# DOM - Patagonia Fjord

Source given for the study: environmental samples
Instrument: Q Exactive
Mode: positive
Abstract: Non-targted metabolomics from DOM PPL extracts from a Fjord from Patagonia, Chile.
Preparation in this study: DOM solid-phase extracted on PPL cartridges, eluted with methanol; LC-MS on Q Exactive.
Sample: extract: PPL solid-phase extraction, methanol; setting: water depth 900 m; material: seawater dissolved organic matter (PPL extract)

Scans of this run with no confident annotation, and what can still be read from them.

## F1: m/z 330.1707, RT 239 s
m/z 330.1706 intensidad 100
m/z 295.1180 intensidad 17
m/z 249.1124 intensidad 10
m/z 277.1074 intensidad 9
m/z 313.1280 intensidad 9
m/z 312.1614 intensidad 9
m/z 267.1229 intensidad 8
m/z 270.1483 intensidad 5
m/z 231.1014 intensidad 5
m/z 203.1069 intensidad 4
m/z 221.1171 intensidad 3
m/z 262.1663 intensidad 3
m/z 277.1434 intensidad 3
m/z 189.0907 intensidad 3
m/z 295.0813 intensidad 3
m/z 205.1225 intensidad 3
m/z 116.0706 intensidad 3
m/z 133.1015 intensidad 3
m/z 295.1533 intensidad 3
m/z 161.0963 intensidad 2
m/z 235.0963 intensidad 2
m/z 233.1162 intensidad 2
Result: Tentative composition C19H24NO4+.

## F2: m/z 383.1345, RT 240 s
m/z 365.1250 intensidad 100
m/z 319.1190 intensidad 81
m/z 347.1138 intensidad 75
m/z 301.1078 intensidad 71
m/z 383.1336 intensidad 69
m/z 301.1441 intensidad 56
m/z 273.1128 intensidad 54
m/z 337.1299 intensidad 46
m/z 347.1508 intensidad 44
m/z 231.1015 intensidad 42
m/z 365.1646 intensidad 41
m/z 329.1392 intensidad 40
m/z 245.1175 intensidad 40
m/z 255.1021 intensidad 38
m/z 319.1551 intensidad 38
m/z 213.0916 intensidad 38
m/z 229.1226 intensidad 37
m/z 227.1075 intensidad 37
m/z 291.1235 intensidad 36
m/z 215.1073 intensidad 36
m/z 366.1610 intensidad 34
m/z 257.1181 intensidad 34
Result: C18H23O9+; most likely C18H22O9 as [M+H]+. No structure assigned. Estimated probability 0.95.
Assigned peaks: 213.0916 C14H13O2+ (C4H10O7 lost); 215.1073 C14H15O2+ (C4H8O7 lost); 227.1075 C15H15O2+ (C3H8O7 lost); 229.1226 C15H17O2+ (C3H6O7 lost); 231.1015 C14H15O3+ (C4H8O6 lost); 245.1175 C15H17O3+ (C3H6O6 lost); 255.1021 C16H15O3+ (C2H8O6 lost); 257.1181 C16H17O3+ (C2H6O6 lost); 273.1128 C16H17O4+ (C2H6O5 lost); 291.1235 C16H19O5+ (C2H4O4 lost); 301.1078 C17H17O5+ (CH6O4 lost); 383.1336 C18H23O9+ precursor

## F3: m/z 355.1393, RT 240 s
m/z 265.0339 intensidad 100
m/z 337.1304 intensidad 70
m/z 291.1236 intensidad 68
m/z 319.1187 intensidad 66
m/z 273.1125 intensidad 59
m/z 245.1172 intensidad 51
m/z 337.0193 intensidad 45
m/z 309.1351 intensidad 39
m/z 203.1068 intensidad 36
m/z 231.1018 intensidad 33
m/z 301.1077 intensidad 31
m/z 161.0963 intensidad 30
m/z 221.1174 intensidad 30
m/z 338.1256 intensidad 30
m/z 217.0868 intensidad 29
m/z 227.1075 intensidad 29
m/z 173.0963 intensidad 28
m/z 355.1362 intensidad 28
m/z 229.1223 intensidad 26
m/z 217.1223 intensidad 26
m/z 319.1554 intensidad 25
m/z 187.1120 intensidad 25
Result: C17H23O8+; most likely C17H22O8 as [M+H]+. No structure assigned. Estimated probability 0.94.
Assigned peaks: 161.0963 C11H13O+ (C6H10O7 lost); 173.0963 C12H13O+ (C5H10O7 lost); 187.1120 C13H15O+ (C4H8O7 lost); 203.1068 C13H15O2+ (C4H8O6 lost); 217.0868 C13H13O3+ (C4H10O5 lost); 217.1223 C14H17O2+ (C3H6O6 lost); 221.1174 C13H17O3+ (C4H6O5 lost); 227.1075 C15H15O2+ (C2H8O6 lost); 229.1223 C15H17O2+ (C2H6O6 lost); 231.1018 C14H15O3+ (C3H8O5 lost); 245.1172 C15H17O3+ (C2H6O5 lost); 273.1125 C16H17O4+ (CH6O4 lost); 291.1236 C16H19O5+ (CH2O2 + H2O lost); 301.1077 C17H17O5+ (3 H2O lost); 355.1362 C17H23O8+ precursor

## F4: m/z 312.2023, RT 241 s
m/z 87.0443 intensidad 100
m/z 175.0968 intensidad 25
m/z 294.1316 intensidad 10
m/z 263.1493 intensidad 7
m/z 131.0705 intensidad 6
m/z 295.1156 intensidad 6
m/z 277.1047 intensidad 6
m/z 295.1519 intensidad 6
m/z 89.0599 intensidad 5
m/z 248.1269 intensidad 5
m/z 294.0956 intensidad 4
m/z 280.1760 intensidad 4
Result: C13H30NO7+; most likely C13H26O7 as [M+NH4]+. No structure assigned. This scan alone may not settle the call. Estimated probability 0.85.
Assigned peaks: 87.0443 C4H7O2+; 89.0599 C4H9O2+; 131.0705 C6H11O3+ (C7H19NO4 lost); 263.1493 C12H23O6+ (CH7NO lost); 280.1760 C12H26NO6+ (CH4O lost)

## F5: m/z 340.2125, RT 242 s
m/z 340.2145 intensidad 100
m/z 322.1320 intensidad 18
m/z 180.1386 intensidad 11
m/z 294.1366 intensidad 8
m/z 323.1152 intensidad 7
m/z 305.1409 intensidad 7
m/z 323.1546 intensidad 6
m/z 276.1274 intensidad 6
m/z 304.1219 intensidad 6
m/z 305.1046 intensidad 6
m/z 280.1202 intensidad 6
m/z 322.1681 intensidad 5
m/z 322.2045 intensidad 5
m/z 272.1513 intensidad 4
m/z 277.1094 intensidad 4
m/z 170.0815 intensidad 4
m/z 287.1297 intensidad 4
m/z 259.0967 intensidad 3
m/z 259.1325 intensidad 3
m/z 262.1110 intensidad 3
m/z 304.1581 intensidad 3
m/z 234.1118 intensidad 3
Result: Low-mass fragments fit 170.0815 C8H12NO3+.

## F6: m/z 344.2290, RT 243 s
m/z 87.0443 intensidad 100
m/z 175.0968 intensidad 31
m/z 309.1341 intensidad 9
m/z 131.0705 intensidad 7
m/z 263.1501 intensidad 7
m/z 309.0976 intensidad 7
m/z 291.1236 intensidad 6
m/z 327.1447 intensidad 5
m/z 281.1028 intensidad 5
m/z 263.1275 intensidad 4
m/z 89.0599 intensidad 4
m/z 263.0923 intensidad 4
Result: [M+NH4]+ of C14H30O8; a weak lead is heptaethylene glycol, OCCOCCOCCOCCOCCOCCOCCO or something close to it. Estimated probability 0.68.
Structure candidates for C14H30O8 [M+NH4]+, most likely first: heptaethylene glycol, OCCOCCOCCOCCOCCOCCOCCO: 0.34; other: 0.66
Assigned peaks: 87.0443 C4H7O2+; 89.0599 C4H9O2+; 131.0705 C6H11O3+; 175.0968 C8H15O4+ (C6H19NO4 lost)

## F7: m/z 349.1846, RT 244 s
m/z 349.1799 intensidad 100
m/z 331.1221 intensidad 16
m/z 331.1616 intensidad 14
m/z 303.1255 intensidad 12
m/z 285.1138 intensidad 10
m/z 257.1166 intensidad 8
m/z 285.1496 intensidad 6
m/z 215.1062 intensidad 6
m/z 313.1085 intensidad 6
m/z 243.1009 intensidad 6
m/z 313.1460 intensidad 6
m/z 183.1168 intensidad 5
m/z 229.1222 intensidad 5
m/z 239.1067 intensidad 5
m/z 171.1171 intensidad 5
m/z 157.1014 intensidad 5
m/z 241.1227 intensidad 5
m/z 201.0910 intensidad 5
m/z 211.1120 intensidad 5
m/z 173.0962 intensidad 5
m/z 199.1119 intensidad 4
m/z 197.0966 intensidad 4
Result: Low-mass fragments fit 171.1171 C13H15+, 157.1014 C12H13+.

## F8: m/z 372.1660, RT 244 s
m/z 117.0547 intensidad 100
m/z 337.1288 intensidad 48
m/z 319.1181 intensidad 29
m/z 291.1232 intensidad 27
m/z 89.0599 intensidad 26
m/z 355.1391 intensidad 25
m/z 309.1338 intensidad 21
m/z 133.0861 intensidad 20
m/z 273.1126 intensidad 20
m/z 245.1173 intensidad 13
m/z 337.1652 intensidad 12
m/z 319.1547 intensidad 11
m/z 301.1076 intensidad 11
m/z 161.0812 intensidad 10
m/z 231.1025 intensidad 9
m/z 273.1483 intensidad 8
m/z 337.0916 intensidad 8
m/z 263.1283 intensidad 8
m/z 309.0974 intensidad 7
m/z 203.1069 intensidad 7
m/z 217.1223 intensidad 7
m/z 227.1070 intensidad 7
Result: C17H26NO8+; most likely C17H22O8 as [M+NH4]+. No structure assigned. Estimated probability 0.89.
Assigned peaks: 89.0599 C4H9O2+; 117.0547 C5H9O3+; 133.0861 C6H13O3+; 161.0812 C7H13O4+; 203.1069 C13H15O2+ (C4H11NO6 lost); 217.1223 C14H17O2+ (C3H9NO6 lost); 227.1070 C15H15O2+ (C2H11NO6 lost); 231.1025 C14H15O3+ (C3H11NO5 lost); 245.1173 C15H17O3+ (C2H9NO5 lost); 263.1283 C15H19O4+ (C2H7NO4 lost); 273.1126 C16H17O4+ (CH9NO4 lost); 291.1232 C16H19O5+ (CH7NO3 lost); 301.1076 C17H17O5+ (H9NO3 lost); 309.0974 C15H17O7+ (C2H9NO lost); 309.1338 C16H21O6+ (CH5NO2 lost); 319.1181 C17H19O6+ (2 H2O + NH3 lost); 337.1288 C17H21O7+ (H2O + NH3 lost); 355.1391 C17H23O8+ (NH3 lost)

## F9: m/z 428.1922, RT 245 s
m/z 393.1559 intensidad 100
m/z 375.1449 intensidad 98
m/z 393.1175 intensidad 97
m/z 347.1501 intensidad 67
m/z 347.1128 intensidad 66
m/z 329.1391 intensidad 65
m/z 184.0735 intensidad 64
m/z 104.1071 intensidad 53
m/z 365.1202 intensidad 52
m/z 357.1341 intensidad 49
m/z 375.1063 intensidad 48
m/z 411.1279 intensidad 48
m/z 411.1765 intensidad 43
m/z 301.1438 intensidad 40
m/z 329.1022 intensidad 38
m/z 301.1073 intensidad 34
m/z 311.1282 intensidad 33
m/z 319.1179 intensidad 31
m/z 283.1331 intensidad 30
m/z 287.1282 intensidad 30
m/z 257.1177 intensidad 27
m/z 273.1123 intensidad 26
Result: Losses from the precursor: H2O + NH3 to 393.1559. Low-mass fragments fit 104.1071 C5H14NO+. Commonly read as 104.1071 (choline), though other structures fit.

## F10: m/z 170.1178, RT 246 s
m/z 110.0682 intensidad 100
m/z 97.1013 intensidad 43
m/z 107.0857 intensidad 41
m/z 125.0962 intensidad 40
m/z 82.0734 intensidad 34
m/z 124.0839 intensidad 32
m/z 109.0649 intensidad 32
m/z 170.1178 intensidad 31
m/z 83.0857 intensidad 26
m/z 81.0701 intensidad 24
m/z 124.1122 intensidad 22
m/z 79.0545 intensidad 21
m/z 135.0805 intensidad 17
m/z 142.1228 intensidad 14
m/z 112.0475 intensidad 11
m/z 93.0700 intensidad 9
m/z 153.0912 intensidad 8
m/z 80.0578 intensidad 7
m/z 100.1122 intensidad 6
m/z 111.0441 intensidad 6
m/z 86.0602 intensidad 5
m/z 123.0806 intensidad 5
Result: Ion formula C9H16NO2+; adduct and structure open. Estimated probability 1.00.
Assigned peaks: 79.0545 C6H7+ (C3H9NO2 lost); 81.0701 C6H9+ (C3H7NO2 lost); 83.0857 C6H11+ (C3H5NO2 lost); 86.0602 C4H8NO+ (C5H8O lost); 93.0700 C7H9+ (C2H7NO2 lost); 97.1013 C7H13+ (C2H3NO2 lost); 100.1122 C6H14N+ (C3H2O2 lost); 107.0857 C8H11+ (CH5NO2 lost); 109.0649 C7H9O+ (C2H7NO lost); 111.0441 C6H7O2+ (C3H9N lost); 124.1122 C8H14N+ (CH2O2 lost); 125.0962 C8H13O+ (CH3NO lost); 135.0805 C9H11O+ (H2O + NH3 lost); 142.1228 C8H16NO+ (CO lost); 153.0912 C9H13O2+ (NH3 lost); 170.1178 C9H16NO2+ precursor

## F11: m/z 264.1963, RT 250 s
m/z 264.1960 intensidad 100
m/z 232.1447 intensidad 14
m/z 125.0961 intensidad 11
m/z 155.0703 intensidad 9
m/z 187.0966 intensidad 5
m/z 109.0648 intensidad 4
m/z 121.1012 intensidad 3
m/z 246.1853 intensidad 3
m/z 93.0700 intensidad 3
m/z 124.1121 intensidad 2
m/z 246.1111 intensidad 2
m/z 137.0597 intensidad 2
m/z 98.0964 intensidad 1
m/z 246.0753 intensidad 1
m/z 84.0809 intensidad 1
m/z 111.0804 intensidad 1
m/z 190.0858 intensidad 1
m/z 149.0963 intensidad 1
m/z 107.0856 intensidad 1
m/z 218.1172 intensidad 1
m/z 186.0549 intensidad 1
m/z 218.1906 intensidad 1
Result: Ion formula C16H26NO2+; adduct and structure open.

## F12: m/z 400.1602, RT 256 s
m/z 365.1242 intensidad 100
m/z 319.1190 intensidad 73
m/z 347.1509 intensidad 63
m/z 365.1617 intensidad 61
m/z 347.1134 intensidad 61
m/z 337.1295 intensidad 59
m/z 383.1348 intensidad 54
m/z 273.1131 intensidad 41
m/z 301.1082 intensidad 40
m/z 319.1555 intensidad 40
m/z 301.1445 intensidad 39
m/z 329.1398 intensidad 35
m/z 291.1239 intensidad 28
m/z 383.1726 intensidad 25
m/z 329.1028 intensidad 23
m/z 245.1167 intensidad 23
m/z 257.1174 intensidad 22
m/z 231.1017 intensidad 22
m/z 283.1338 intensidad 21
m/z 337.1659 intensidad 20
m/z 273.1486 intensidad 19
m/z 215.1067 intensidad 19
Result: C18H26NO9+; most likely C18H22O9 as [M+NH4]+. No structure assigned.

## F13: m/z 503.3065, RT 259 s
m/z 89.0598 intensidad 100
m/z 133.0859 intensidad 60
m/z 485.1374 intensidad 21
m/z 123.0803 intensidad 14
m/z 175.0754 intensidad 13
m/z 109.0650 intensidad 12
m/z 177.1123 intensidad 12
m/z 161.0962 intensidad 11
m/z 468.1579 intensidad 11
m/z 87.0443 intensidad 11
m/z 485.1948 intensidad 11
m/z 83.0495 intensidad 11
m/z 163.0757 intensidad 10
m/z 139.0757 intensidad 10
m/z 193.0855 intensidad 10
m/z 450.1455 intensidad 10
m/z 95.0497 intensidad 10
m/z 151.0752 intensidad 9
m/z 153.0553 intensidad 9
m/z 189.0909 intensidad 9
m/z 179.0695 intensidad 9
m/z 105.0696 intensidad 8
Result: [M+H]+ of C22H46O12, probably undecaethylene glycol, OCCOCCOCCOCCOCCOCCOCCOCCOCCOCCOCCO. Class: Organooxygen compounds. Estimated probability 0.83.
Structure candidates for C22H46O12 [M+H]+, most likely first: undecaethylene glycol, OCCOCCOCCOCCOCCOCCOCCOCCOCCOCCOCCO: 0.83; other: 0.17
Assigned peaks: 83.0495 C5H7O+; 87.0443 C4H7O2+; 89.0598 C4H9O2+ (*CCOCCO); 95.0497 C6H7O+; 105.0696 C8H9+; 109.0650 C7H9O+; 133.0859 C6H13O3+ (*CCOCCOCCO); 139.0757 C8H11O2+; 151.0752 C9H11O2+; 153.0553 C8H9O3+; 161.0962 C11H13O+; 163.0757 C10H11O2+; 175.0754 C11H11O2+; 177.1123 C8H17O4+ (*CCOCCOCCOCCO); 179.0695 C10H11O3+; 189.0909 C12H13O2+; 193.0855 C11H13O3+

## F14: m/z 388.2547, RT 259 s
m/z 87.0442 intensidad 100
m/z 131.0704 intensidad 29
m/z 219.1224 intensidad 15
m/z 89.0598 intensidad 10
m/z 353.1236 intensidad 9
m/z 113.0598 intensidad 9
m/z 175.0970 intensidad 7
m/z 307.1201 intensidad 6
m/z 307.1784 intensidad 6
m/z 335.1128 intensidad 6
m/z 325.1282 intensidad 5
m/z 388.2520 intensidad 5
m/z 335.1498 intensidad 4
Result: [M+NH4]+ of C16H34O9; best candidate, uncertain: Octaethylene glycol, OCCOCCOCCOCCOCCOCCOCCOCCO. Estimated probability 0.56.
Structure candidates for C16H34O9 [M+NH4]+, most likely first: Octaethylene glycol, OCCOCCOCCOCCOCCOCCOCCOCCO: 0.56; other: 0.44
Assigned peaks: 87.0442 C4H7O2+; 89.0598 C4H9O2+; 113.0598 C6H9O2+; 131.0704 C6H11O3+; 175.0970 C8H15O4+; 388.2520 C16H38NO9+ precursor

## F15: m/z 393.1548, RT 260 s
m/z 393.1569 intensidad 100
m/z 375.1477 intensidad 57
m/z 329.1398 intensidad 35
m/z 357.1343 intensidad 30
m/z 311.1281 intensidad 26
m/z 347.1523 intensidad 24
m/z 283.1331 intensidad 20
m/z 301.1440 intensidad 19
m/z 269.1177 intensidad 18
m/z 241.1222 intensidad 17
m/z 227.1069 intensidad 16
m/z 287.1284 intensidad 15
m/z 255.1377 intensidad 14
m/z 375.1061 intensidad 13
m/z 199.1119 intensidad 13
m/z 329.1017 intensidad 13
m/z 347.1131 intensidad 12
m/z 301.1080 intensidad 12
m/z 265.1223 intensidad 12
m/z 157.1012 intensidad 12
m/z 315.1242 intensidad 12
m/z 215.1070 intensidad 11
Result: Ion formula C20H25O8+; adduct and structure open. Estimated probability 1.00.
Assigned peaks: 157.1012 C12H13+; 199.1119 C14H15O+ (C6H10O7 lost); 215.1070 C14H15O2+ (C6H10O6 lost); 227.1069 C15H15O2+ (C5H10O6 lost); 241.1222 C16H17O2+ (C4H8O6 lost); 255.1377 C17H19O2+ (C3H6O6 lost); 265.1223 C18H17O2+ (C2H8O6 lost); 269.1177 C17H17O3+ (C3H8O5 lost); 283.1331 C18H19O3+ (C2H6O5 lost); 287.1284 C17H19O4+ (C3H6O4 lost); 301.1080 C17H17O5+ (C3H8O3 lost); 301.1440 C18H21O4+ (C2H4O4 lost); 311.1281 C19H19O4+ (CH6O4 lost); 329.1017 C18H17O6+ (C2H8O2 lost); 347.1131 C18H19O7+ (C2H6O lost); 357.1343 C20H21O6+ (2 H2O lost); 393.1569 C20H25O8+ precursor

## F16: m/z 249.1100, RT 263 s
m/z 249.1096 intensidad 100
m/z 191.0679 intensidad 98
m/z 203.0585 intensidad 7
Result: C12H18NaO4+; most likely C12H18O4 as [M+Na]+. No structure assigned. Estimated probability 0.84.
Assigned peaks: 191.0679 C9H12NaO3+ (C3H6O lost); 249.1096 C12H18NaO4+ precursor

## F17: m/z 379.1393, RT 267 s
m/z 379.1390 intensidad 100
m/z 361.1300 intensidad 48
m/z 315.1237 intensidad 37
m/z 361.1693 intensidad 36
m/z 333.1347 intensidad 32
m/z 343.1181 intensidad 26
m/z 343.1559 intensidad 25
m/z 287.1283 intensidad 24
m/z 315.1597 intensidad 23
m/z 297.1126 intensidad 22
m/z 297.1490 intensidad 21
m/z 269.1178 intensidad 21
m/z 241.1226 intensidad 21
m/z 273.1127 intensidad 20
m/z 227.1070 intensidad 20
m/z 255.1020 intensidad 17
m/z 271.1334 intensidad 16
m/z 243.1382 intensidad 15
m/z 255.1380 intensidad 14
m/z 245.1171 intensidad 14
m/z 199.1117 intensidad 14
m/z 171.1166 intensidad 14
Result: Ion formula C19H23O8+; adduct and structure open. Estimated probability 0.98.
Assigned peaks: 171.1166 C13H15+; 199.1117 C14H15O+ (C5H8O7 lost); 227.1070 C15H15O2+ (C4H8O6 lost); 241.1226 C16H17O2+ (C3H6O6 lost); 243.1382 C16H19O2+ (C3H4O6 lost); 245.1171 C15H17O3+ (C4H6O5 lost); 255.1020 C16H15O3+ (C3H8O5 lost); 255.1380 C17H19O2+ (C2H4O6 lost); 269.1178 C17H17O3+ (C2H6O5 lost); 271.1334 C17H19O3+ (C2H4O5 lost); 273.1127 C16H17O4+ (C3H6O4 lost); 287.1283 C17H19O4+ (C2H4O4 lost); 297.1126 C18H17O4+ (CH6O4 lost); 315.1237 C18H19O5+ (CH2O2 + H2O lost); 343.1181 C19H19O6+ (2 H2O lost); 379.1390 C19H23O8+ precursor

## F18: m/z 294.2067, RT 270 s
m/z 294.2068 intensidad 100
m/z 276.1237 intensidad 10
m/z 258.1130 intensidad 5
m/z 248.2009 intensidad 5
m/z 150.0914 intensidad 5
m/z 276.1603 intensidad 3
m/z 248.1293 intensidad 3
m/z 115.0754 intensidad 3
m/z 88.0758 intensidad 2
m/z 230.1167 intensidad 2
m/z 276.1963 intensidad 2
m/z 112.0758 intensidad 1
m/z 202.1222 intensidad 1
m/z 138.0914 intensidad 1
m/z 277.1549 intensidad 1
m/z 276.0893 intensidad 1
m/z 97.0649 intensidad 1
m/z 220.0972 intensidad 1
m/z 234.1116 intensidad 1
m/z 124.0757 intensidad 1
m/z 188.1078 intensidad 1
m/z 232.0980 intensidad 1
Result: Tentative composition C17H28NO3+. The call may need more than this one scan.

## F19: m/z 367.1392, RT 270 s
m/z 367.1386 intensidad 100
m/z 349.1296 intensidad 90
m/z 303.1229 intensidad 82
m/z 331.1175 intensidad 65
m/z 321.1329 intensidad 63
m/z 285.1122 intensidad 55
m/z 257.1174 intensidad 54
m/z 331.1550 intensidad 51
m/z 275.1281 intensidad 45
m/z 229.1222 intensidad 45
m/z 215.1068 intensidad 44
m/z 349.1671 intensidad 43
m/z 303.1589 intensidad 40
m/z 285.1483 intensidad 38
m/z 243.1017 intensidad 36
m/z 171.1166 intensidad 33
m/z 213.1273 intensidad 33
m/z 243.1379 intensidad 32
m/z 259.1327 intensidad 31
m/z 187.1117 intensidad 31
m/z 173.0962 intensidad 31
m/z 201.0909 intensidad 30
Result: C18H23O8+; most likely C18H22O8 as [M+H]+. No structure assigned. Estimated probability 0.90.
Assigned peaks: 171.1166 C13H15+ (C5H8O8 lost); 173.0962 C12H13O+ (C6H10O7 lost); 187.1117 C13H15O+ (C5H8O7 lost); 201.0909 C13H13O2+ (C5H10O6 lost); 213.1273 C15H17O+ (C3H6O7 lost); 215.1068 C14H15O2+ (C4H8O6 lost); 229.1222 C15H17O2+ (C3H6O6 lost); 243.1017 C15H15O3+ (C3H8O5 lost); 243.1379 C16H19O2+ (C2H4O6 lost); 257.1174 C16H17O3+ (C2H6O5 lost); 259.1327 C16H19O3+ (C2H4O5 lost); 275.1281 C16H19O4+ (C2H4O4 lost); 285.1122 C17H17O4+ (CH6O4 lost); 303.1229 C17H19O5+ (CH2O2 + H2O lost); 321.1329 C17H21O6+ (CH2O2 lost); 331.1175 C18H19O6+ (2 H2O lost); 367.1386 C18H23O8+ precursor

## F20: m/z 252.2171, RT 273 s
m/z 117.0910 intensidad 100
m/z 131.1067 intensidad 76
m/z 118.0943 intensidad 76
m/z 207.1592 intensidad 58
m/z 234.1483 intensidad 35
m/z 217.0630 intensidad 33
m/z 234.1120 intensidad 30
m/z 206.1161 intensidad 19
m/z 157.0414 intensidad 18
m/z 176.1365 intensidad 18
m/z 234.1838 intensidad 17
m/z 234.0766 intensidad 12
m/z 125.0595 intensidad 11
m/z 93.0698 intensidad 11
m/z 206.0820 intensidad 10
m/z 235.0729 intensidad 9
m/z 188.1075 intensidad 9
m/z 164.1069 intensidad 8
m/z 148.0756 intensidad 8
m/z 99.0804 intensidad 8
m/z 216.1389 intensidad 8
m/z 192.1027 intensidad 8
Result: Tentative composition C12H30NO4+.

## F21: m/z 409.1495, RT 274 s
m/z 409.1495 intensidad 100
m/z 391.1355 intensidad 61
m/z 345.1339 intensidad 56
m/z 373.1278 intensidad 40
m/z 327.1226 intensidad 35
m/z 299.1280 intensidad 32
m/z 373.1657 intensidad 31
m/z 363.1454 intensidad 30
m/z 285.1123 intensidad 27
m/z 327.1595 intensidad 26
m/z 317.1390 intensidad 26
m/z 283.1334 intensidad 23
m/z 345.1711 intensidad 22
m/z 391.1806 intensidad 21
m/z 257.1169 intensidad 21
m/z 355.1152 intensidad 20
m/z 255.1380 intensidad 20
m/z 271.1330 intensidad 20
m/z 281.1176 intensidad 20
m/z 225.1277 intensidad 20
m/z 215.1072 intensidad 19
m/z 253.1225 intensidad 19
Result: Ion formula C20H25O9+; adduct and structure open. Estimated probability 1.00.
Assigned peaks: 215.1072 C14H15O2+ (C6H10O7 lost); 225.1277 C16H17O+ (C4H8O8 lost); 253.1225 C17H17O2+ (C3H8O7 lost); 255.1380 C17H19O2+ (C3H6O7 lost); 257.1169 C16H17O3+ (C4H8O6 lost); 271.1330 C17H19O3+ (C3H6O6 lost); 281.1176 C18H17O3+ (C2H8O6 lost); 283.1334 C18H19O3+ (C2H6O6 lost); 285.1123 C17H17O4+ (C3H8O5 lost); 299.1280 C18H19O4+ (C2H6O5 lost); 317.1390 C18H21O5+ (C2H4O4 lost); 327.1226 C19H19O5+ (CH6O4 lost); 345.1339 C19H21O6+ (CH2O2 + H2O lost); 373.1278 C20H21O7+ (2 H2O lost); 409.1495 C20H25O9+ precursor

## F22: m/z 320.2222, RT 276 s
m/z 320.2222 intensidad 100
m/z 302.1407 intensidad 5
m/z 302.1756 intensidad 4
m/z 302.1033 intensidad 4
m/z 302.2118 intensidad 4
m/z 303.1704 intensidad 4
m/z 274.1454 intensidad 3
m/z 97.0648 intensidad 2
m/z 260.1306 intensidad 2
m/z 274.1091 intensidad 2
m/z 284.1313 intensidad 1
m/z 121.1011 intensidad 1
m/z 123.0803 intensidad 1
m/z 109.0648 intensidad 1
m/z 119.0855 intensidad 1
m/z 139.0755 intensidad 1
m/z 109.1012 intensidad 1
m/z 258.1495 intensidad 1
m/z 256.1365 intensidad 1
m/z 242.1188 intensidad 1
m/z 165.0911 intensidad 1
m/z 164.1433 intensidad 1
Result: Ion formula C19H30NO3+; adduct and structure open. This scan alone may not settle the call.
